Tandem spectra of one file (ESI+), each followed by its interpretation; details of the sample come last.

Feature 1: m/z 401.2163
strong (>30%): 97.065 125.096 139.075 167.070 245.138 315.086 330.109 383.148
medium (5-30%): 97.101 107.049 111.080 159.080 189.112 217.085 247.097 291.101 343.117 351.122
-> Fragments with one fitting formula: 111.080 C7H11O+, 107.049 C7H7O+, 97.101 C7H13+, 97.065 C6H9O+. Formula: undetermined. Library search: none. Retention time: 3.6 min.

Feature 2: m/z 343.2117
strong (>30%): 109.065 [C7H9O+] 133.028 [C8H5O2+] 137.059 [C8H9O2+] 165.054 [C9H9O3+] 166.062 [C9H10O3+•] 181.049 [C9H9O4+] 325.141
medium (5-30%): 81.070 [C6H9+] 95.085 [C7H11+] 99.044 [C5H7O2+] 107.049 [C7H7O+] 107.085 [C8H11+] 125.059 [C7H9O2+] 125.096 131.085 [C10H11+] 133.064 [C9H9O+] 159.080 [C11H11O+] 271.096
-> Ion formula probably C18H31O6+. This ion alone may not settle the call. Retention time: 3.6 min.

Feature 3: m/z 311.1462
strong (>30%): 265.104 [C12H18NaO5+] 311.146 [precursor]
medium (5-30%): 93.070 [C7H9+] 95.085 [C7H11+] 107.085 [C8H11+] 119.085 [C9H11+] 121.101 [C9H13+] 123.080 [C8H11O+] 125.096 127.111 [C8H15O+] 149.096 [C10H13O+] 161.096 [C11H13O+] 183.101 [C10H15O3+] 207.101 [C12H15O3+] 225.112 [C12H17O4+] 275.200 293.174 293.211
-> Ion formula probably C14H24NaO6+. This ion alone may not settle the call. Retention time: 3.6 min.

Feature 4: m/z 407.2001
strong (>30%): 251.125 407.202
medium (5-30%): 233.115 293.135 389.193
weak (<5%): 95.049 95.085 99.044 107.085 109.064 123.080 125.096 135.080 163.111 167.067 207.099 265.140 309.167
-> Fragments with one fitting formula: 109.064 C7H9O+, 99.044 C5H7O2+. Formula: undetermined. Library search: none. Retention time: 3.6 min.

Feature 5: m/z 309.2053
strong (>30%): 93.070 [C7H9+] 95.085 [C7H11+] 99.044 [C5H7O2+] 101.060 [C5H9O2+] 107.085 [C8H11+] 109.065 [C7H9O+] 119.085 [C9H11+] 121.101 [C9H13+] 123.080 [C8H11O+] 125.096 135.080 139.075 [C8H11O2+] 165.091 [C10H13O2+] 205.122 [C13H17O2+] 273.148 291.158 291.194 [C18H27O3+] 309.204 [precursor]
-> Ion formula probably C18H29O4+. Retention time: 3.7 min.

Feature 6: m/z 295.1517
strong (>30%): 249.109 [C12H18NaO4+] 295.152 [precursor]
medium (5-30%): 81.070 [C6H9+] 93.070 [C7H9+] 95.085 [C7H11+] 99.044 [C5H7O2+] 107.085 [C8H11+] 109.065 [C7H9O+] 111.080 [C7H11O+] 123.080 [C8H11O+] 125.060 [C7H9O2+] 125.096 127.111 [C8H15O+] 149.096 [C10H13O+] 205.120 [C11H18NaO2+] 209.117 [C12H17O3+] 277.144 277.180
-> Ion formula probably C14H24NaO5+. This ion alone may not settle the call. Retention time: 3.7 min.

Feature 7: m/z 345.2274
strong (>30%): 83.086 [C6H11+] 97.101 [C7H13+] 111.080 [C7H11O+] 125.096 217.143 [C11H21O4+]
medium (5-30%): 79.054 [C6H7+] 81.070 [C6H9+] 91.054 [C7H7+] 93.070 [C7H9+] 107.085 [C8H11+] 129.091 [C7H13O2+] 199.132 [C11H19O3+] 313.107 345.227 [precursor]
weak (<5%): 83.049 [C5H7O+] 95.085 [C7H11+] 111.044 143.106 [C8H15O2+]
-> Ion formula probably C18H33O6+. Retention time: 3.7 min.

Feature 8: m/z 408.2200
strong (>30%): 125.096 129.054 [C6H9O3+] 185.080 [C9H13O4+] 227.127 [C12H19O4+] 245.138 [C12H21O5+] 252.128 373.185 [C18H29O8+] 390.195
medium (5-30%): 97.101 [C7H13+] 107.085 [C8H11+] 111.044 [C6H7O2+] 119.017 171.101 [C9H15O3+] 189.112 [C9H17O4+] 218.907 285.890
-> Ion formula probably C18H34NO9+. Retention time: 3.7 min.

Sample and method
Organism listed for the study: Homo sapiens
Acquired on: Q Exactive
Extract: ethanol
Material: surface swab
Setting: house
Study: Homechem LCMS data
Tags: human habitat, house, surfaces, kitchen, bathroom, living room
